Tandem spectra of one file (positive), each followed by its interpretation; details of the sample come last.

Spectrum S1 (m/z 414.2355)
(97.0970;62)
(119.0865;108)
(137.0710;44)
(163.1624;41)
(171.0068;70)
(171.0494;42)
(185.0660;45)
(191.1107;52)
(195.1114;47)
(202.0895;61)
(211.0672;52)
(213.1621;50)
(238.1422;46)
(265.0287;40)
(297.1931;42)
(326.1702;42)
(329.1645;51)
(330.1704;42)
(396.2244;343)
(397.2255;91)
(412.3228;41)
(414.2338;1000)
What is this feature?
C21H33N3NaO4+; most likely C21H33N3O4 as [M+Na]+. No structure assigned. This ion alone may not settle the call. Eluted at 344 s.
Fragment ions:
137.0710: C7H9N2O+
195.1114: C10H15N2O2+
211.0672: C7H12N2NaO4+
213.1621: C16H21+
238.1422: C13H20NO3+
297.1931: C17H26N2NaO+
326.1702: C18H25NNaO3+ loss of C3H8N2O
330.1704: C19H24NO4+ loss of C2H9N2Na
396.2244: C21H31N3NaO3+ loss of H2O
414.2338: precursor

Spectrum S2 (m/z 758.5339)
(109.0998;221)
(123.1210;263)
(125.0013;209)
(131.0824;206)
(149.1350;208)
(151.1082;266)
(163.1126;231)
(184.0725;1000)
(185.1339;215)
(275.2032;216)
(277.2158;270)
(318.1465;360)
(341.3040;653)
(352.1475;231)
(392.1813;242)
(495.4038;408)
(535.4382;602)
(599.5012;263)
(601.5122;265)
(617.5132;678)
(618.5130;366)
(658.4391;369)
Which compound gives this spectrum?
The ion is C41H77NO9P+. Eluted at 521 s.

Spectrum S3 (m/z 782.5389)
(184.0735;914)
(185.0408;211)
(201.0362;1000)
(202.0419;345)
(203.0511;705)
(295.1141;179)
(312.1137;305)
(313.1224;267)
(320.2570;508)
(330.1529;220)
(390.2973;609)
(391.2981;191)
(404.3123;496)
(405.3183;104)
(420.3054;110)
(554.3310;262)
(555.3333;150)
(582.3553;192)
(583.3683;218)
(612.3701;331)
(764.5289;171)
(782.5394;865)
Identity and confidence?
Precursor loses H2O to 764.5289. Eluted at 475 s.

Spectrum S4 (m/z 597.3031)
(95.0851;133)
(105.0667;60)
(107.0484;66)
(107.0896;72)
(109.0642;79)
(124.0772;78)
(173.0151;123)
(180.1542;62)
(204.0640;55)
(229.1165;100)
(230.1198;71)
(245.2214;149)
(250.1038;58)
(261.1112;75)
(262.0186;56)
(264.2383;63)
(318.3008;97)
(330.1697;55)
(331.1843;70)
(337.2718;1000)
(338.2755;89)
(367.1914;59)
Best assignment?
Tentatively the lipid LPI 18:2 (C27H49O12P, [M+H]+). Eluted at 331 s.
Fragment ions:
95.0851: C7H11+
107.0484: C7H7O+
109.0642: C7H9O+
261.1112: C15H17O4+
337.2718: C21H37O3+

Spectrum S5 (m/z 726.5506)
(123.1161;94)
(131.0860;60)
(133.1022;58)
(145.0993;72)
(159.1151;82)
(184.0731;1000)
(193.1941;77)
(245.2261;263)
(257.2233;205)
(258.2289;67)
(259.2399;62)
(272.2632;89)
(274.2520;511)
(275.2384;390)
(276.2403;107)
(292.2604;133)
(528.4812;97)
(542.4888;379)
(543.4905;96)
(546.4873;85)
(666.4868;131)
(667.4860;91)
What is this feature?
Fragments with one fitting formula: 123.1161 C9H15+. Eluted at 481 s.

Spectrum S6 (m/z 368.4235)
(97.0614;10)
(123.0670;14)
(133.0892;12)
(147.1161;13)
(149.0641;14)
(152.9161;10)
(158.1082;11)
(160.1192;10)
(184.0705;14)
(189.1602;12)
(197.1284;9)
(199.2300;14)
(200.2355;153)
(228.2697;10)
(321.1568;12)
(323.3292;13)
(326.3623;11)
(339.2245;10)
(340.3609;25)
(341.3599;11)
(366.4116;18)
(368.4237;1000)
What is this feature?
Best ion formula, uncertain: C25H54N+. A better scan would help confirm this. Eluted at 466 s.
Fragment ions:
200.2355: C13H30N+
368.4237: precursor

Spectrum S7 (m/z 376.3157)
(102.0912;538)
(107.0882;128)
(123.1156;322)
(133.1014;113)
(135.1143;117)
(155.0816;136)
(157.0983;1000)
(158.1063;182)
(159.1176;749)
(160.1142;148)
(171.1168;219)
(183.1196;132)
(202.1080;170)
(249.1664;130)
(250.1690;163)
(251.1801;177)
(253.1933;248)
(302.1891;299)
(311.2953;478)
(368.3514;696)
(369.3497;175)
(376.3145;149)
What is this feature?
Fragments with one fitting formula: 171.1168 C13H15+, 133.1014 C10H13+, 123.1156 C9H15+, 102.0912 C5H12NO+. Eluted at 416 s.

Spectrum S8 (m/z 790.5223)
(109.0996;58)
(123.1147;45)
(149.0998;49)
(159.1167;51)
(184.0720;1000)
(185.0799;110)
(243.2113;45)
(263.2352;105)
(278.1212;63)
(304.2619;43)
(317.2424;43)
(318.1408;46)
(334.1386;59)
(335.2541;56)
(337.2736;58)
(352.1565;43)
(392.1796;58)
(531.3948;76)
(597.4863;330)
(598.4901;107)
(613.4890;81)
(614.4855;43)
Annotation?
C41H77NO11P+; most likely C41H76NO11P as [M+H]+. No structure assigned. Eluted at 428 s.
Possible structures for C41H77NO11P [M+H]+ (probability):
CCCCCCCCCCCCCCC(=O)OCC(COP(=O)(O)OCC[N+](C)(C)C)OC(=O)CC=CCC1C(O)CC(O)C1C=CC(O)CCCCC (18%)
CCCCCCCCCCCCCCC(=O)OC(COC(=O)CC=CCC1C(O)CC(O)C1C=CC(O)CCCCC)COP(=O)(O)OCC[N+](C)(C)C (17%)
CCCCCCCCCCCCCCCC(=O)OCC(COP(=O)(O)OCC[N+](C)(C)C)OC(=O)CCCCCCCC(C=CC=O)OC1CCCCO1 (10%)
something else (55%)
Fragment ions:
159.1167: C12H15+
184.0720: C5H15NO4P+
185.0799: C9H13O4+
243.2113: C18H27+
263.2352: C18H31O+
304.2619: C20H34NO+
334.1386: C14H25NO6P+
337.2736: C21H37O3+
614.4855: C35H69NO5P+

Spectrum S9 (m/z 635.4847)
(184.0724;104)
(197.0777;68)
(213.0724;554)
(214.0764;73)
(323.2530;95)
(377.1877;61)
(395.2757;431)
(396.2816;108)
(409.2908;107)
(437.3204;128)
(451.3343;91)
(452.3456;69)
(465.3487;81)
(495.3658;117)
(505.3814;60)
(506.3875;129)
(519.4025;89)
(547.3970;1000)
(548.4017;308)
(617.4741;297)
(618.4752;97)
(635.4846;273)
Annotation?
Precursor loses H2O to 617.4741. Formula candidates: C36H68NaO7+, score 0.76. The first would be C36H68O7 as [M+Na]+. Assuming C36H68NaO7+: fragment formulas: 617.4741 C36H66NaO6+, 547.3970 C31H56NaO6+, 519.4025 C30H56NaO5+, 437.3204 C24H46NaO5+, 409.2908 C22H42NaO5+, 323.2530 C18H36NaO3+, 213.0724 C8H14NaO5+, 197.0777 C8H14NaO4+. Eluted at 531 s.

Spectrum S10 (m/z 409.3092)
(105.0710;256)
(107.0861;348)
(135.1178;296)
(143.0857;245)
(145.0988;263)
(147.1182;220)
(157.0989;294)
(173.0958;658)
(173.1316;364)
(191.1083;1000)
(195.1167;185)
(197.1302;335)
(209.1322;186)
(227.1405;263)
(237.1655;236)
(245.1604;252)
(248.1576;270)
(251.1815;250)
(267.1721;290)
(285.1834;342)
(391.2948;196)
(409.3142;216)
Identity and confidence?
Best ion formula, uncertain: C28H41O2+. A better scan would help confirm this. Eluted at 479 s.

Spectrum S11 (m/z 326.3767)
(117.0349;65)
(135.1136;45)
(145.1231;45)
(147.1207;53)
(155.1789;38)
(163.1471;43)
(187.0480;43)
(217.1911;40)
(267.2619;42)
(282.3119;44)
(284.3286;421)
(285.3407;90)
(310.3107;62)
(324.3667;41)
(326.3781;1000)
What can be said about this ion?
The ion is C22H48N+. A better scan would help confirm this. Eluted at 496 s.

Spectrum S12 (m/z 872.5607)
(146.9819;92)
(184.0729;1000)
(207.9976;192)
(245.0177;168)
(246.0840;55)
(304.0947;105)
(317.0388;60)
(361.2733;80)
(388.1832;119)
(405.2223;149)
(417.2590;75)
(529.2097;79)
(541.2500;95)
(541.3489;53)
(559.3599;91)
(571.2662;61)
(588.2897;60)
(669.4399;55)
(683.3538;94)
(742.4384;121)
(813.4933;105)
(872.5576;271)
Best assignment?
Best ion formula, uncertain: C46H83NO12P+. A better scan would help confirm this. Eluted at 449 s.
Fragment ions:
184.0729: C5H15NO4P+
361.2733: C23H37O3+
405.2223: C16H38O9P+
417.2590: C18H42O8P+
541.3489: C26H54O9P+
571.2662: C28H44O10P+
588.2897: C28H47NO10P+
742.4384: C39H67O11P+•
872.5576: precursor

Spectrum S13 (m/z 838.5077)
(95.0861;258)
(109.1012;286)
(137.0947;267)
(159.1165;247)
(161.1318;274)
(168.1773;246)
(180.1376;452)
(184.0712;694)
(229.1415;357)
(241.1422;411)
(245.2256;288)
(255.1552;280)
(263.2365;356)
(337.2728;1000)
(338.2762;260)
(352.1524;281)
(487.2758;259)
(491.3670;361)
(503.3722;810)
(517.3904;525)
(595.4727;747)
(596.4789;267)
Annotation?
Fragments with one fitting formula: 161.1318 C12H17+, 159.1165 C12H15+, 109.1012 C8H13+. Eluted at 393 s.

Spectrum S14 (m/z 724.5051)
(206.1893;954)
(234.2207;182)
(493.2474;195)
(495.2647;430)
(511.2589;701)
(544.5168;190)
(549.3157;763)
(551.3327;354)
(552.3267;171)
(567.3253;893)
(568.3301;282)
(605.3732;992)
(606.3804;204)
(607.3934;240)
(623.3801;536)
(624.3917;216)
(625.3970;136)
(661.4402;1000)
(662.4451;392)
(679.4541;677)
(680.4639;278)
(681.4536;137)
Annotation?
Not annotated. Eluted at 552 s.

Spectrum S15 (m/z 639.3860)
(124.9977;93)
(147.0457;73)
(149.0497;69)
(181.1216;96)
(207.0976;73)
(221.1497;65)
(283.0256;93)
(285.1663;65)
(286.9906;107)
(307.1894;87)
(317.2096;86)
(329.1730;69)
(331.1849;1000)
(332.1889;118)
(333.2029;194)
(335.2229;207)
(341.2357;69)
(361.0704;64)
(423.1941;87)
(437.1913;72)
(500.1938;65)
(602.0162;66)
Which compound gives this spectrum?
No annotation. Eluted at 329 s.

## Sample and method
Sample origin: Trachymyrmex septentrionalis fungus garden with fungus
Mass spectrometer: maXis
Sample: strain: JKS1884; material: fungus garden; method: C18 reverse phase, ESI positive, maXis Q-TOF; extract: dichloromethane-methanol 2:1
Project: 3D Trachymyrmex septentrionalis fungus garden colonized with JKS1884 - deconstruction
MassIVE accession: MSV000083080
